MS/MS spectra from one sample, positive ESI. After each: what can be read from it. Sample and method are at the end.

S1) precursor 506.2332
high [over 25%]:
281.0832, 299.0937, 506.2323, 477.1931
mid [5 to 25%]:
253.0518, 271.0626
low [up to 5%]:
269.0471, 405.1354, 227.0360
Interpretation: Tentative formulas, best first: C33H32NO4+, score 0.55. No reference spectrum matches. RT = 313 s

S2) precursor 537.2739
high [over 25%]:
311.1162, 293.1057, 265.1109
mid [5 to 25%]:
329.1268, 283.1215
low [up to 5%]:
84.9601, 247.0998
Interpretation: Tentative formulas, best first: C32H38N2NaO4+, score 0.34. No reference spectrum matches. RT = 313 s

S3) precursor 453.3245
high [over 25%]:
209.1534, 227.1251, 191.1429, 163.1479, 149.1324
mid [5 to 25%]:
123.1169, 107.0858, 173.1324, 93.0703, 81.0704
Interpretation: Low-mass fragments fit 173.1324 C13H17+, 163.1479 C12H19+, 149.1324 C11H17+, 123.1169 C9H15+, 107.0858 C8H11+, 93.0703 C7H9+, 81.0704 C6H9+. No formula scored well. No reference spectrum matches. RT = 314 s

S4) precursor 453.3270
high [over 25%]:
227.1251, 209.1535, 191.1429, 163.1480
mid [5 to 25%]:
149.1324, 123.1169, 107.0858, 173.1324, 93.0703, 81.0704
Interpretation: Low-mass fragments fit 173.1324 C13H17+, 163.1480 C12H19+, 149.1324 C11H17+, 123.1169 C9H15+, 107.0858 C8H11+, 93.0703 C7H9+, 81.0704 C6H9+. No formula scored well. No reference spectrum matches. RT = 315 s

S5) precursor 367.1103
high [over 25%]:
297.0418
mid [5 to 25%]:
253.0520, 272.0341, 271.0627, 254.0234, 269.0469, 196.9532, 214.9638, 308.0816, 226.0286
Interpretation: Probably not a sample metabolite as such: iron adduct ion, FeC16H25NO5+. Estimated probability 0.85. RT = 315 s

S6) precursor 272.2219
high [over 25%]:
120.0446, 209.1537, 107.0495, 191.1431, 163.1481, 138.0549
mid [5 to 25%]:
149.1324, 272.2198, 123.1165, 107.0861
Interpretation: Likely formula C15H26O3 ([M+NH4]+, ion C15H30NO3+). Estimated probability 0.90. RT = 316 s.
Fragment ions: 107.0495: C7H7O+; 107.0861: C8H11+; 123.1165: C9H15+; 149.1324: C11H17+; 163.1481: C12H19+; 191.1431: C13H19O+ loss of C2H11NO2; 209.1537: C13H21O2+ loss of C2H9NO; 272.2198: C15H30NO3+ precursor

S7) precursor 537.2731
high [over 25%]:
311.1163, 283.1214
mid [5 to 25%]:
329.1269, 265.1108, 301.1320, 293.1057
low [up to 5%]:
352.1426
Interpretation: Tentative formulas, best first: C25H45O10S+, score 0.58. The first would be C25H44O10S as [M+H]+. Under C25H45O10S+: peaks explained: 329.1269 C12H25O8S+, 311.1163 C12H23O7S+, 301.1320 C11H25O7S+, 293.1057 C12H21O6S+, 283.1214 C11H23O6S+, 265.1108 C11H21O5S+. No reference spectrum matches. RT = 320 s

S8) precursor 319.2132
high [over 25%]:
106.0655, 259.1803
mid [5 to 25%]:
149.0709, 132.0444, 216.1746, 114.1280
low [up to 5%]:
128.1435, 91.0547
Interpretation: Tentative formulas, best first: C17H27N4O2+, score 0.66. The first would be C17H26N4O2 as [M+H]+. Under C17H27N4O2+: assigned ions: 259.1803 C16H23N2O+, 216.1746 C15H22N+, 149.0709 C8H9N2O+, 132.0444 C8H6NO+, 114.1280 C7H16N+, 106.0655 C7H8N+. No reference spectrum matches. RT = 323 s

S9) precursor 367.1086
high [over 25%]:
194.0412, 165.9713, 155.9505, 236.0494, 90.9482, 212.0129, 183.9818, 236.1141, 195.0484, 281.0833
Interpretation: Probably not a sample metabolite as such: iron adduct ion, FeC16H25NO5+. Estimated probability 0.84. RT = 325 s

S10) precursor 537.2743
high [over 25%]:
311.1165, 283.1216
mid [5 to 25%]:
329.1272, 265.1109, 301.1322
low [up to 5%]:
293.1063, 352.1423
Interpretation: Tentative formulas, best first: C26H41N4O6S+, score 0.13. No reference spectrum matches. RT = 325 s

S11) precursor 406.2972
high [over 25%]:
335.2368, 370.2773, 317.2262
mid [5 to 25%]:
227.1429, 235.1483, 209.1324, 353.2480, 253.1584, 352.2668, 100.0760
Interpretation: Likely formula C24H39NO4 ([M+H]+, ion C24H40NO4+). Likely class: Steroids and steroid derivatives. Estimated probability 0.84. RT = 326 s.
Chance of each structure for C24H39NO4 [M+H]+: CC(CCC(N)=O)C1CCC2C3C(=O)CC4CC(O)CCC4(C)C3CC(O)C12C (in silico) (15%); not listed (85%)
Fragment ions: 100.0760: C5H10NO+; 209.1324: C16H17+; 317.2262: C24H29+ loss of H11NO4; 335.2368: C24H31O+ loss of H9NO3; 353.2480: C24H33O2+ loss of 2 H2O + NH3

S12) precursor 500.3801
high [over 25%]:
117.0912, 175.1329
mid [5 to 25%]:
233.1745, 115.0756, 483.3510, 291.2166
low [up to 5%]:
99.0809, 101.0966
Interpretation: [M+NH4]+ of C24H50O9, probably PPG (8), CC(O)COC(C)COC(C)COC(C)COC(C)COC(C)COC(C)COC(C)CO. Likely class: Organooxygen compounds. Estimated probability 0.77. RT = 328 s.
Chance of each structure for C24H50O9 [M+NH4]+: PPG (8), CC(O)COC(C)COC(C)COC(C)COC(C)COC(C)COC(C)COC(C)CO (77%); OCCCOCCCOCCCOCCCOCCCOCCCOCCCOCCCO (5%); CC(O)COC(C)COC(C)COC(C)COCC(C)OCC(C)OCC(C)OCC(C)O (4%); not listed (14%)
Fragment ions: 99.0809: C6H11O+; 115.0756: C6H11O2+; 117.0912: C6H13O2+; 175.1329: C9H19O3+; 233.1745: C12H25O4+

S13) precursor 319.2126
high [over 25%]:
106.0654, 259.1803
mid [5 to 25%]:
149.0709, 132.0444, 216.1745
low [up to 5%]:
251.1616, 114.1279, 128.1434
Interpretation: Tentative formulas, best first: C17H27N4O2+, score 0.79. The first would be C17H26N4O2 as [M+H]+. Under C17H27N4O2+: fragments: 259.1803 C16H23N2O+, 216.1745 C15H22N+, 149.0709 C8H9N2O+, 132.0444 C8H6NO+, 114.1279 C7H16N+, 106.0654 C7H8N+. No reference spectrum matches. RT = 329 s

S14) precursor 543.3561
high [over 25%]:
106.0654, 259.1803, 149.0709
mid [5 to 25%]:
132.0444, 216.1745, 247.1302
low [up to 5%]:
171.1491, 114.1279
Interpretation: Low-mass fragments fit 106.0654 C7H8N+. Tentative formulas, best first: C33H48N2NaO3+, score 0.11. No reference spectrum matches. RT = 333 s

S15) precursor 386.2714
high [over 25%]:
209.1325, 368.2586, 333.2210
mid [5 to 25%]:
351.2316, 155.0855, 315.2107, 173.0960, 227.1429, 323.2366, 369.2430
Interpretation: Low-mass fragments fit 155.0855 C12H11+. No formula scored well. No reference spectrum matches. RT = 336 s

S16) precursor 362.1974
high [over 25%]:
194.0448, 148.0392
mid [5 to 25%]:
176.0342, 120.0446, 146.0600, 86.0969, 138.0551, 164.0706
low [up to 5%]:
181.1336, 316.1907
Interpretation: Low-mass fragments fit 138.0551 C7H8NO2+, 86.0969 C5H12N+. Tentative formulas, best first: C20H28NO5+, score 0.34. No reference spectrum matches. RT = 343 s

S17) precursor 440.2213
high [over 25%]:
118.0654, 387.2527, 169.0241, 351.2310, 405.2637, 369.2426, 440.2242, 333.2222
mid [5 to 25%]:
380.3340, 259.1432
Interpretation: Low-mass fragments fit 169.0241 C6H5N2O4+, 118.0654 C8H8N+. No formula scored well. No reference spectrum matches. RT = 344 s

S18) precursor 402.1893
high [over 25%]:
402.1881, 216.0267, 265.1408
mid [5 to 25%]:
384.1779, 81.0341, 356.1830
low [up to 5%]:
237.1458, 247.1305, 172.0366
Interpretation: Likely formula C20H29NO6 ([M+Na]+, ion C20H29NNaO6+). Likely class: Carboxylic acids and derivatives. Another ion of the same compound would help confirm this. Estimated probability 0.87. RT = 347 s.
Fragment ions: 81.0341: C5H5O+; 216.0267: C9H7NNaO4+; 237.1458: C12H22NaO3+; 247.1305: C13H20NaO3+; 265.1408: C13H22NaO4+; 356.1830: C19H27NNaO4+ loss of CH2O2; 384.1779: C20H27NNaO5+ loss of H2O; 402.1881: C20H29NNaO6+ precursor

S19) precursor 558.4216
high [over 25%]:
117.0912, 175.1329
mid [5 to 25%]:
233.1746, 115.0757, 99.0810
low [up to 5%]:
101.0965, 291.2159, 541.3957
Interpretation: [M+NH4]+ of C27H56O10; best candidate, uncertain: PPG (9), CC(O)COC(C)COC(C)COC(C)COC(C)COC(C)COC(C)COC(C)COC(C)CO. Likely class: Organooxygen compounds. Estimated probability 0.67. RT = 348 s.
Chance of each structure for C27H56O10 [M+NH4]+: PPG (9), CC(O)COC(C)COC(C)COC(C)COC(C)COC(C)COC(C)COC(C)COC(C)CO (67%); not listed (33%)
Fragment ions: 99.0810: C6H11O+; 101.0965: C6H13O+; 115.0757: C6H11O2+; 117.0912: C6H13O2+; 175.1329: C9H19O3+; 233.1746: C12H25O4+

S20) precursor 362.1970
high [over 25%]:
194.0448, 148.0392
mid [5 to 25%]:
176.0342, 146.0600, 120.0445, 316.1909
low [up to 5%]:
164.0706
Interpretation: Composition C20H28NO5+; not identified further. A better scan would help confirm this. Estimated probability 0.94. RT = 349 s.
Fragment ions: 164.0706: C9H10NO2+; 176.0342: C9H6NO3+; 194.0448: C9H8NO4+; 316.1909: C19H26NO3+ loss of CH2O2

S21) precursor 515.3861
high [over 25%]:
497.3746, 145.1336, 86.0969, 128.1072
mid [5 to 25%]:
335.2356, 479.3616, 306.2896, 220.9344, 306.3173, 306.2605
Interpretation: Low-mass fragments fit 145.1336 C7H17N2O+, 128.1072 C7H14NO+, 86.0969 C5H12N+. Commonly read as 86.0969 (leucine or isoleucine immonium), though other structures fit. No formula scored well. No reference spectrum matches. RT = 354 s

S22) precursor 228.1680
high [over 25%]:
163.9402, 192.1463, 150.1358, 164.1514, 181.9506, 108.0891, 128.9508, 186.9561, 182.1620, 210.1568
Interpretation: Best ion formula, uncertain: C13H23O3+. What was isolated is the M+1 isotope of that ion. RT = 354 s

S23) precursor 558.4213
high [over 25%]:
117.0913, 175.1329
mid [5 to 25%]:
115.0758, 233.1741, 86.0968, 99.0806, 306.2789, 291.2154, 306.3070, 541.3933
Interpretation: [M+NH4]+ of C27H56O10; best candidate, uncertain: PPG (9), CC(O)COC(C)COC(C)COC(C)COC(C)COC(C)COC(C)COC(C)COC(C)CO. Likely class: Organooxygen compounds. Estimated probability 0.65. RT = 355 s.
Chance of each structure for C27H56O10 [M+NH4]+: PPG (9), CC(O)COC(C)COC(C)COC(C)COC(C)COC(C)COC(C)COC(C)COC(C)CO (65%); not listed (35%)
Fragment ions: 99.0806: C6H11O+; 115.0758: C6H11O2+; 117.0913: C6H13O2+; 175.1329: C9H19O3+; 233.1741: C12H25O4+; 306.2789: C20H36NO+; 541.3933: C27H57O10+ loss of NH3

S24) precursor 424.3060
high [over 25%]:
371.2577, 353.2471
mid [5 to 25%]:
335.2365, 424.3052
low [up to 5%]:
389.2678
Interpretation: [M+NH4]+ of C24H38O5; best candidate, uncertain: 3-Dehydrocholic acid, CC(CCC(=O)O)C1CCC2C3C(O)CC4CC(=O)CCC4(C)C3CC(O)C12C. Estimated probability 0.53. RT = 359 s.
Chance of each structure for C24H38O5 [M+NH4]+: 3-Dehydrocholic acid, CC(CCC(=O)O)C1CCC2C3C(O)CC4CC(=O)CCC4(C)C3CC(O)C12C (53%); not listed (47%)
Fragment ions: 335.2365: C24H31O+ loss of H11NO4; 353.2471: C24H33O2+ loss of H9NO3; 371.2577: C24H35O3+ loss of 2 H2O + NH3; 424.3052: C24H42NO5+ precursor

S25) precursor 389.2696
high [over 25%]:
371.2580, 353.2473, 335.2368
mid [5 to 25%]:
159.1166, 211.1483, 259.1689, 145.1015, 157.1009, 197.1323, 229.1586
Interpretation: Likely CC(CCC(=O)O)C1CCC2C3C(O)C(O)C4CC(O)CCC4(C)C3CC(O)C12C or a close isomer (C24H40O6, [M+H-2H2O]+). Likely class: Steroids and steroid derivatives. Estimated probability 0.82. RT = 361 s.
Chance of each structure: 3beta,7alpha,12alpha-Trihydroxychol-5-en-24-oic Acid, CC(CCC(=O)O)C1CCC2C3C(O)C=C4CC(O)CCC4(C)C3CC(O)C12C as [M+H-H2O]+ (11%); CC(CCC(=O)O)C1CCC2C3C(O)C(O)C4CC(O)CCC4(C)C3CC(O)C12C as [M+H-2H2O]+ (5%); CC(CCC(=O)O)C1CCC2C3C(=O)C(O)C4CC(O)CCC4(C)C3CCC12C as [M+H-H2O]+ (4%); not listed (80%)
Fragment ions: 145.1015: C11H13+; 157.1009: C12H13+; 159.1166: C12H15+; 197.1323: C15H17+; 211.1483: C16H19+; 229.1586: C16H21O+; 259.1689: C17H23O2+; 335.2368: C24H31O+ loss of 3 H2O; 353.2473: C24H33O2+ loss of 2 H2O; 371.2580: C24H35O3+ loss of H2O

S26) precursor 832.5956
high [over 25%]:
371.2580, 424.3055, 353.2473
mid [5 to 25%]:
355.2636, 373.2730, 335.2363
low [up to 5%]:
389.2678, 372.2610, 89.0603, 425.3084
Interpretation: Best ion formula, uncertain: C48H82NO10+. Estimated probability 0.57. RT = 363 s.
Fragment ions: 335.2363: C24H31O+; 353.2473: C24H33O2+; 355.2636: C24H35O2+; 371.2580: C24H35O3+; 373.2730: C24H37O3+; 389.2678: C24H37O4+; 424.3055: C24H42NO5+

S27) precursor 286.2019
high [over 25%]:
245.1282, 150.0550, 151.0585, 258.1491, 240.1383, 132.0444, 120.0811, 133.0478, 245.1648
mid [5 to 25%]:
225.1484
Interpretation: Best ion formula, uncertain: C15H28NO4+. A better scan would help confirm this. Much of the strong signal is not assigned to this ion. RT = 369 s

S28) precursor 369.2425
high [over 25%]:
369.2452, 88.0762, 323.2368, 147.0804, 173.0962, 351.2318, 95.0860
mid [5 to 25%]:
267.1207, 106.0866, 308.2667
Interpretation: Neutral losses: H2O to 351.2318, CH2O2 to 323.2368. Low-mass fragments fit 106.0866 C4H12NO2+, 95.0860 C7H11+, 88.0762 C4H10NO+. No formula scored well. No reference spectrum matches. RT = 371 s

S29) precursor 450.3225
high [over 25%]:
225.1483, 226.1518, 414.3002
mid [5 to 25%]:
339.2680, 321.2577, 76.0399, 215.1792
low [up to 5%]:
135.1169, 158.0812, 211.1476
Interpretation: Likely glycodeoxycholic acid, CC(CCC(=O)NCC(=O)O)C1CCC2C3CCC4CC(O)CCC4(C)C3CC(O)C12C or a close isomer (C26H43NO5, [M+H]+). Likely class: Steroids and steroid derivatives. Estimated probability 0.89. RT = 373 s.
Chance of each structure for C26H43NO5 [M+H]+: glycodeoxycholic acid, CC(CCC(=O)NCC(=O)O)C1CCC2C3CCC4CC(O)CCC4(C)C3CC(O)C12C (35%); not listed (65%)
Fragment ions: 76.0399: C2H6NO2+; 135.1169: C10H15+; 158.0812: C7H12NO3+; 211.1476: C16H19+; 215.1792: C16H23+; 225.1483: C13H21O3+; 321.2577: C24H33+; 339.2680: C24H35O+; 414.3002: C26H40NO3+ loss of 2 H2O

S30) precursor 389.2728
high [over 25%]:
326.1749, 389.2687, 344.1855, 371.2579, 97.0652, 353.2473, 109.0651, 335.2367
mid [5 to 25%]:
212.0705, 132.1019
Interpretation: Low-mass fragments fit 132.1019 C6H14NO2+, 109.0651 C7H9O+, 97.0652 C6H9O+. No formula scored well. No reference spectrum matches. RT = 375 s

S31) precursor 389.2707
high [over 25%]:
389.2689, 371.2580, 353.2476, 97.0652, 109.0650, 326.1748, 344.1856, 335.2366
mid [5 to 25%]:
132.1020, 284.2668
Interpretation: Best ion formula, uncertain: C24H37O4+. Estimated probability 0.79. RT = 377 s.
Fragment ions: 97.0652: C6H9O+; 109.0650: C7H9O+; 335.2366: C24H31O+ loss of 3 H2O; 353.2476: C24H33O2+ loss of 2 H2O; 371.2580: C24H35O3+ loss of H2O; 389.2689: C24H37O4+ precursor

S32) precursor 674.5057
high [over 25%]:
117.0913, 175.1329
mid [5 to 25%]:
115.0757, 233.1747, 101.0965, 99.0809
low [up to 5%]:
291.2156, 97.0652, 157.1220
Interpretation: [M+NH4]+ of C33H68O12, probably PPG (11), CC(O)COC(C)COC(C)COC(C)COC(C)COC(C)COC(C)COC(C)COC(C)COC(C)COC(C)CO. Likely class: Organooxygen compounds. Estimated probability 0.71. RT = 379 s.
Chance of each structure for C33H68O12 [M+NH4]+: PPG (11), CC(O)COC(C)COC(C)COC(C)COC(C)COC(C)COC(C)COC(C)COC(C)COC(C)COC(C)CO (71%); not listed (29%)
Fragment ions: 99.0809: C6H11O+; 101.0965: C6H13O+; 115.0757: C6H11O2+; 117.0913: C6H13O2+; 175.1329: C9H19O3+; 233.1747: C12H25O4+

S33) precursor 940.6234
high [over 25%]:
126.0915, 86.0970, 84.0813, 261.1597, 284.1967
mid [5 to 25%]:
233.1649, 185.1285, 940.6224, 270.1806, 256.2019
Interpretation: Low-mass fragments fit 126.0915 C7H12NO+, 86.0970 C5H12N+, 84.0813 C5H10N+. Commonly read as 86.0970 (leucine or isoleucine immonium), 84.0813 (lysine or pipecolate immonium), though other structures fit. No formula scored well. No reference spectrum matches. RT = 383 s

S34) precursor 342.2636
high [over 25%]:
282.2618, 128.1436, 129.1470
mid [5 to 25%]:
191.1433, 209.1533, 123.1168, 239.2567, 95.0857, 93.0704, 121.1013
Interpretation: Best ion formula, uncertain: C19H36NO4+. RT = 383 s

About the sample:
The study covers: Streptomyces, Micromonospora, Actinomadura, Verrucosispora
MS platform: Q Exactive
Medium: medium A1
Extract: ethyl acetate
Strain: PTE-036
Material: bacterial culture crude extract
Method: Q Exactive, C18, positive mode
Time: 7 days
Project: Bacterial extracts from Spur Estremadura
